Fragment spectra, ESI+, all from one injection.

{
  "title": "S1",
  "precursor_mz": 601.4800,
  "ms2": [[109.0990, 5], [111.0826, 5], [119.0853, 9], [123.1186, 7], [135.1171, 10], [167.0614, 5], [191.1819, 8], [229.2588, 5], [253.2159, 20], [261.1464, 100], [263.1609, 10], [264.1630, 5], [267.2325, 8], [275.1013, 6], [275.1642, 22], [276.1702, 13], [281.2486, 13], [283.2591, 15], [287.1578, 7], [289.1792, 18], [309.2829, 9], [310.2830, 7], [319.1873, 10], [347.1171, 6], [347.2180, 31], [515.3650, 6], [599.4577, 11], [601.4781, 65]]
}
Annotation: Small ions: 135.1171 C10H15+, 119.0853 C9H11+. Retention time: 9.7 min.

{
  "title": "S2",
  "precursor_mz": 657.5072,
  "ms2": [[123.0818, 3], [253.2093, 3], [255.2326, 4], [267.2354, 3], [269.2415, 4], [281.2486, 10, "C18H33O2+"], [283.2641, 4, "C18H35O2+"], [295.1944, 3], [297.2783, 3], [301.1732, 3], [309.2844, 6], [315.1520, 4], [317.1731, 100], [318.1750, 26], [319.1811, 4], [343.2265, 5], [345.2029, 5, "C16H34KO5+"], [347.2188, 25], [348.2163, 4], [361.2370, 6], [373.2351, 5, "C18H38KO5+"], [587.4608, 10], [588.4659, 8], [589.4737, 3], [654.5229, 3], [655.3701, 3], [655.4973, 6], [657.5054, 33, "C36H74KO7+ (precursor)"]]
}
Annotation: Ion formula probably C36H74KO7+. This ion alone may not settle the call. Confidence 0.60. Retention time: 9.8 min.

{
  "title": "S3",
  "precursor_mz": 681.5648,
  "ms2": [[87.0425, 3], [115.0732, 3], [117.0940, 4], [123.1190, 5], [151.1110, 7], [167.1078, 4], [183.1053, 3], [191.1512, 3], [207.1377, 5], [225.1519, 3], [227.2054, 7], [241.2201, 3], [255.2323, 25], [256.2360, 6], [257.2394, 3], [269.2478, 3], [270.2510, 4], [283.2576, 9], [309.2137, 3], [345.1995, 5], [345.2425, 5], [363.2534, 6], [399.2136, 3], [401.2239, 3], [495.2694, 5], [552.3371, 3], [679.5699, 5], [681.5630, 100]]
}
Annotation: Small ions: 167.1078 C10H15O2+. Retention time: 9.7 min.

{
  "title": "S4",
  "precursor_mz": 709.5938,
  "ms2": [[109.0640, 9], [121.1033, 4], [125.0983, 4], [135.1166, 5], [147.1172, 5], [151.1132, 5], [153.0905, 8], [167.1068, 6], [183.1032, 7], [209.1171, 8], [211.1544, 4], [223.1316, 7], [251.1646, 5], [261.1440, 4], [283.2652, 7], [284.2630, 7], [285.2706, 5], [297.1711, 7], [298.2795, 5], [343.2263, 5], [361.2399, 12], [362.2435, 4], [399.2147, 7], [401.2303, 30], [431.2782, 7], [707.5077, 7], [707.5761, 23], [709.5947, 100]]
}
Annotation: Small ions: 147.1172 C11H15+, 135.1166 C10H15+. Retention time: 9.7 min.

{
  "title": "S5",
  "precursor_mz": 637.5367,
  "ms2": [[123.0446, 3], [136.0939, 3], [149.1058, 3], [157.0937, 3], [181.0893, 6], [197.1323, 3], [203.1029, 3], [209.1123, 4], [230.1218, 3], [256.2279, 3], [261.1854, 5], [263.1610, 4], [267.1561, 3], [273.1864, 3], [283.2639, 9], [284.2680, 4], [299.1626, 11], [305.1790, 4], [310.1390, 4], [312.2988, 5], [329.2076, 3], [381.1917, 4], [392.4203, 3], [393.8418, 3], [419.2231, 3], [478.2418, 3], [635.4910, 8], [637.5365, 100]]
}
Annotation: Ion formula probably C39H73O6+. This scan alone may not settle the call. Retention time: 9.9 min.

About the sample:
Organism or sample type: Homo sapiens
Instrument: maXis
Study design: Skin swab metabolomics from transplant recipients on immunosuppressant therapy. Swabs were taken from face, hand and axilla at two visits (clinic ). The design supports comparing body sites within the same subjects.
Sample metadata: treatment: immunosuppressant therapy after organ transplant; clinical group: transplant recipients, chronic illness; extract: methanol 100%; method: reverse phase C18, ESI positive, maXis Impact HD; material: face skin swab; side: Left; time: clinic visit
Dataset: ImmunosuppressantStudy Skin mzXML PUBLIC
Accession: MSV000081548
